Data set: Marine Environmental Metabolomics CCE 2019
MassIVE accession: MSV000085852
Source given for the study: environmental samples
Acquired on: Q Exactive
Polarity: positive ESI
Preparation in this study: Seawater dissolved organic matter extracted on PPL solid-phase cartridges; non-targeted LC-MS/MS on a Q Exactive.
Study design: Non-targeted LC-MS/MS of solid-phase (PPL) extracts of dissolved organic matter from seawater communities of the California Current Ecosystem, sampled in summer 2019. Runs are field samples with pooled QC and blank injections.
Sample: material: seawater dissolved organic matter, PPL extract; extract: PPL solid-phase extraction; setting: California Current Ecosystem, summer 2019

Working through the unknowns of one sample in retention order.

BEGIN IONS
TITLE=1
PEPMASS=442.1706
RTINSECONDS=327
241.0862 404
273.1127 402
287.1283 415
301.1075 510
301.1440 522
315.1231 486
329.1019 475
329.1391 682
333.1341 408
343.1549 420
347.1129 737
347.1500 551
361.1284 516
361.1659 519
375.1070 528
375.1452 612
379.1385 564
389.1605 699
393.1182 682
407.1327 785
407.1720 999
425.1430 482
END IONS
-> C20H28NO10+; most likely C20H24O10 as [M+NH4]+. No structure assigned. (p = 0.96).
Peak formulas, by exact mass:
  241.0862 C15H13O3+
  273.1127 C16H17O4+ (loss of C4H11NO6)
  287.1283 C17H19O4+ (loss of C3H9NO6)
  301.1075 C17H17O5+ (loss of C3H11NO5)
  301.1440 C18H21O4+ (loss of C2H7NO6)
  315.1231 C18H19O5+ (loss of C2H9NO5)
  329.1019 C18H17O6+ (loss of C2H11NO4)
  329.1391 C19H21O5+ (loss of CH7NO5)
  333.1341 C18H21O6+ (loss of C2H7NO4)
  347.1129 C18H19O7+ (loss of C2H9NO3)
  347.1500 C19H23O6+ (loss of CH5NO4)
  361.1284 C19H21O7+ (loss of CH7NO3)
  393.1182 C19H21O9+ (loss of CH7NO)

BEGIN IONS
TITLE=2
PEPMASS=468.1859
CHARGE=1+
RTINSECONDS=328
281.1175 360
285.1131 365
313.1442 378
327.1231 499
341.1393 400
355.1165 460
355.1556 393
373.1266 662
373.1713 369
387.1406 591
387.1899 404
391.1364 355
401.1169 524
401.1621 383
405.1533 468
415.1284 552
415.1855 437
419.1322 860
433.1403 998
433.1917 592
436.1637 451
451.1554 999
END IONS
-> Best ion formula, uncertain: C22H30NO10+.

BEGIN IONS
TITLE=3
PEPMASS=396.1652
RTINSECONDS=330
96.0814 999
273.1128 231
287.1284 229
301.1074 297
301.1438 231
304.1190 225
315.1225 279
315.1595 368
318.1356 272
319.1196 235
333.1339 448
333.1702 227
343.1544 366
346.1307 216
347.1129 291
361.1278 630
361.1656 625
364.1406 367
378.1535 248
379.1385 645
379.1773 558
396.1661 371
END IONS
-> Best ion formula, uncertain: C19H26NO8+. (p = 0.89).
Peak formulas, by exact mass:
  273.1128 C16H17O4+ (loss of C3H9NO4)
  287.1284 C17H19O4+ (loss of C2H7NO4)
  301.1074 C17H17O5+ (loss of C2H9NO3)
  301.1438 C18H21O4+ (loss of CH5NO4)
  304.1190 C16H18NO5+ (loss of C3H8O3)
  318.1356 C17H20NO5+ (loss of C2H6O3)
  319.1196 C17H19O6+ (loss of C2H7NO2)
  333.1339 C18H21O6+ (loss of CH5NO2)
  346.1307 C18H20NO6+ (loss of CH6O2)
  347.1129 C18H19O7+ (loss of CH7NO)
  364.1406 C18H22NO7+ (loss of CH4O)
  396.1661 C19H26NO8+ (precursor)
